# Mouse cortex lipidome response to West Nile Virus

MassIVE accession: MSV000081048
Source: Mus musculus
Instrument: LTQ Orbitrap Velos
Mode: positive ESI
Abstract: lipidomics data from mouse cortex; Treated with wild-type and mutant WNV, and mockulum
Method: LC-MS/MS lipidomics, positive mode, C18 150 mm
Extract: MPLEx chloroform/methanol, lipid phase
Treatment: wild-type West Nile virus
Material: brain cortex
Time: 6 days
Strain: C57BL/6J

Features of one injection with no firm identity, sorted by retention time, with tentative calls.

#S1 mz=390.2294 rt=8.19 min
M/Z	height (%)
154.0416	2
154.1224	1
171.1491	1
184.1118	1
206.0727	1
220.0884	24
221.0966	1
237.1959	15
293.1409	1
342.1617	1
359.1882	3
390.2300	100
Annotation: Losses from the precursor: CH5N to 359.1882. Small ions: 154.1224 C9H16NO+. Tentative formulas, best first: C22H33ClN3O+ 0.27. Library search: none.

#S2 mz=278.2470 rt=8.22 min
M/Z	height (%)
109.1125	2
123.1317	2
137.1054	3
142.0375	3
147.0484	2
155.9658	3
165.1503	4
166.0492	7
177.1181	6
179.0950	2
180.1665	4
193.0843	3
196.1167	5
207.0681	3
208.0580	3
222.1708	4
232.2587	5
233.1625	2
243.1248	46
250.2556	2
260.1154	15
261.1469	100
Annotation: The ion is C18H32NO+. A better scan would help confirm this. Much of the strong signal is not assigned to this ion.

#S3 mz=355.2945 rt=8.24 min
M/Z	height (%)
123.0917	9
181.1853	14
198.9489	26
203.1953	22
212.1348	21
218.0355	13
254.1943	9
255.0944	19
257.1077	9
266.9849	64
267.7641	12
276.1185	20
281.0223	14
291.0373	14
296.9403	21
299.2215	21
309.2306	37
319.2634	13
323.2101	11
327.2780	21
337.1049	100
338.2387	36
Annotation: Tentative composition C20H39N2O3+. A better scan would help confirm this. Much of the strong signal is not assigned to this ion.

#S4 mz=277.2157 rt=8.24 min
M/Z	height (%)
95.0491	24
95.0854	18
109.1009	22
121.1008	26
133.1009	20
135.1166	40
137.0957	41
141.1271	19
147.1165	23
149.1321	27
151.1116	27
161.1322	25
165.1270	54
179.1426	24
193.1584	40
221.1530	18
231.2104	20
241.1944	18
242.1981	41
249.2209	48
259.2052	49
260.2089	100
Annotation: Losses from the precursor: H2O to 259.2052, CO to 249.2209, CH2O2 to 231.2104, C4H8 to 221.1530. Small ions: 161.1322 C12H17+, 151.1116 C10H15O+, 149.1321 C11H17+, 147.1165 C11H15+, 141.1271 C9H17O+, 137.0957 C9H13O+, 135.1166 C10H15+, 133.1009 C10H13+, 121.1008 C9H13+, 109.1009 C8H13+, 95.0854 C7H11+, 95.0491 C6H7O+. No formula scored well. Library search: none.

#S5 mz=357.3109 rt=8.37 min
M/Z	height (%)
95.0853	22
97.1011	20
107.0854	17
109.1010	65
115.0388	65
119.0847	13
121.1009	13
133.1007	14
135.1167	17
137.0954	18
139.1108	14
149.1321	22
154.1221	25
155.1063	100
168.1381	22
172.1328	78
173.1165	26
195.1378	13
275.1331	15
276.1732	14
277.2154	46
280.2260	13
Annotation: Small ions: 168.1381 C10H18NO+, 155.1063 C9H15O2+, 149.1321 C11H17+, 135.1167 C10H15+, 133.1007 C10H13+, 121.1009 C9H13+, 119.0847 C9H11+, 115.0388 C5H7O3+, 109.1010 C8H13+, 107.0854 C8H11+, 97.1011 C7H13+, 95.0853 C7H11+. Tentative formulas, best first: C20H41N2O3+ 0.17. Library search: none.

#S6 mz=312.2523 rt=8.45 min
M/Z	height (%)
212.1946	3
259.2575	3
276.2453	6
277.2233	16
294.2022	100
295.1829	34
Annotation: Tentative composition C18H34NO3+. Another ion of the same compound would help confirm this. Much of the strong signal is not assigned to this ion.

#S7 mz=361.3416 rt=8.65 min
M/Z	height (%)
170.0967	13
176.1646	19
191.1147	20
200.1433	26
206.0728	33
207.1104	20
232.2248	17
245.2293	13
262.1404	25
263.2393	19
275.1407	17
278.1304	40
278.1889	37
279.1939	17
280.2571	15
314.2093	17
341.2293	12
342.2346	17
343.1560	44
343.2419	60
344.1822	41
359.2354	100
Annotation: No formula scored well. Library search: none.

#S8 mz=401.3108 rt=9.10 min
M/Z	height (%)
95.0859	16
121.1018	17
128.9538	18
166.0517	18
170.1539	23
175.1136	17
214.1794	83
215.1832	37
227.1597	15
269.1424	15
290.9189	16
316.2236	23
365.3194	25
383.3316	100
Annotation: Small ions: 170.1539 C10H20NO+, 95.0859 C7H11+. No formula scored well. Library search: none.

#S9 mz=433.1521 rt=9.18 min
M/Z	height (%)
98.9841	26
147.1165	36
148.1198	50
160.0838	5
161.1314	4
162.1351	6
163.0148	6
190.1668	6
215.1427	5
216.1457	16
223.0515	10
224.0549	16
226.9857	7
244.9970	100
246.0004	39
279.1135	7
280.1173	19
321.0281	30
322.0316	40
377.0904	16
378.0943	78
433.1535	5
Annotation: Losses from the precursor: C4H8 to 377.0904. Small ions: 147.1165 C11H15+. No formula scored well. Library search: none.

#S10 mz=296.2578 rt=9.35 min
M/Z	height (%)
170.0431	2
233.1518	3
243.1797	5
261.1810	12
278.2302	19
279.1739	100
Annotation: The ion is C18H34NO2+. A better scan would help confirm this. Much of the strong signal is not assigned to this ion.

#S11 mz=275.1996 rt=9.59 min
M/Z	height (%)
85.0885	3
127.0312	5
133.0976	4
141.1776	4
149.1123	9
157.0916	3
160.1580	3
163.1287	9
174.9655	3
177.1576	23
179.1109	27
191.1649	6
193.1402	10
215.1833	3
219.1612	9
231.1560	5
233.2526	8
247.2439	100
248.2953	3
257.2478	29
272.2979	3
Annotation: The ion is C18H27O2+. A better scan would help confirm this. Much of the strong signal is not assigned to this ion.

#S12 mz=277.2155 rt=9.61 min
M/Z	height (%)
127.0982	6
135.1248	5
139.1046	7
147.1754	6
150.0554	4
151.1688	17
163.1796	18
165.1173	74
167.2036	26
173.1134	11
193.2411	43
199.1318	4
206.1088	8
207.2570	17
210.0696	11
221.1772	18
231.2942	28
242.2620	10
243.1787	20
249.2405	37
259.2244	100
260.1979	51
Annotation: Tentative composition C18H29O2+. A better scan would help confirm this. Much of the strong signal is not assigned to this ion.

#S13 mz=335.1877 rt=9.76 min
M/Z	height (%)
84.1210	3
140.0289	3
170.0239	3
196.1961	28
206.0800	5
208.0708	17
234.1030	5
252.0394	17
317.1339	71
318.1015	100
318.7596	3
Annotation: The ion is C19H28ClN2O+. A better scan would help confirm this. Much of the strong signal is not assigned to this ion.

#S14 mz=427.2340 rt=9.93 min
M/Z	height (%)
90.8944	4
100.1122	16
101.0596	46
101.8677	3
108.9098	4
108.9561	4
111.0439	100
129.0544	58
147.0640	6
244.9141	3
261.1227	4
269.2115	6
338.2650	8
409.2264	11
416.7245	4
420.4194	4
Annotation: Small ions: 129.0544 C6H9O3+, 111.0439 C6H7O2+, 101.0596 C5H9O2+, 100.1122 C6H14N+. Tentative formulas, best first: C21H36N2O5P+ 0.14. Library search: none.

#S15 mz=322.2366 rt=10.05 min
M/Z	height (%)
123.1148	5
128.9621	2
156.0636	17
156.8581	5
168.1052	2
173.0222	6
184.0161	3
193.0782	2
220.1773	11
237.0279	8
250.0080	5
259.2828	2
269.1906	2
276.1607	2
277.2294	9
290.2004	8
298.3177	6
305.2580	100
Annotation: The ion is C19H32NO3+. A better scan would help confirm this. Much of the strong signal is not assigned to this ion.

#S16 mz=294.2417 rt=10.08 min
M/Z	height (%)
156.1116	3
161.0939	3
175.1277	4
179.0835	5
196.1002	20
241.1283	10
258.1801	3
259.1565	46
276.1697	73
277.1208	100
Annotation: The ion is C18H32NO2+. A better scan would help confirm this. Much of the strong signal is not assigned to this ion.

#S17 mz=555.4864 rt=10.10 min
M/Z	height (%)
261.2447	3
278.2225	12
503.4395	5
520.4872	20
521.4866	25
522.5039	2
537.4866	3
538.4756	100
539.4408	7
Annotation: Tentative composition C36H63N2O2+. A better scan would help confirm this. Much of the strong signal is not assigned to this ion.

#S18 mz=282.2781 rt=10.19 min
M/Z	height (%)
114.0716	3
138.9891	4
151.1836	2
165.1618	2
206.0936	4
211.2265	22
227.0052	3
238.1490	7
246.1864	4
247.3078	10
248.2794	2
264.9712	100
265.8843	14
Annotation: Tentative composition C18H36NO+. Much of the strong signal is not assigned to this ion.

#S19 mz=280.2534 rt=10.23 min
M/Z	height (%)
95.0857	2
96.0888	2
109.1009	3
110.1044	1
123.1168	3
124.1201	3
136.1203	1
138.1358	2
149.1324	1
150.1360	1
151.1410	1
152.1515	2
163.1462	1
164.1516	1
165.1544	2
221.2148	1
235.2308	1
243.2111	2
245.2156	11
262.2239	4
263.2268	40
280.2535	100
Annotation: Losses from the precursor: NH3 to 263.2268. No formula scored well. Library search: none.

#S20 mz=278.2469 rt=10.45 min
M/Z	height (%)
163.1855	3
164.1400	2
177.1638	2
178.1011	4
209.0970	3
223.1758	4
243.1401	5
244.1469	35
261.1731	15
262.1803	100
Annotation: The ion is C18H32NO+. A better scan would help confirm this. Much of the strong signal is not assigned to this ion.

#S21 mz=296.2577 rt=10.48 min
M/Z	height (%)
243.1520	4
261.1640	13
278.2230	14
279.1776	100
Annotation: The ion is C18H34NO2+. A better scan would help confirm this. Much of the strong signal is not assigned to this ion.

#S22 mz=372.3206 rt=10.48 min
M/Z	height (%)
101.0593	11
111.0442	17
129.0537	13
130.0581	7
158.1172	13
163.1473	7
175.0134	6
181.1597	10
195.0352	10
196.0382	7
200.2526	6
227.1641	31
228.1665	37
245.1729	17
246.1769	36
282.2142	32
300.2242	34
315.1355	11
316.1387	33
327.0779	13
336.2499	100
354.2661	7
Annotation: Small ions: 163.1473 C12H19+, 158.1172 C8H16NO2+, 111.0442 C6H7O2+. No formula scored well. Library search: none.
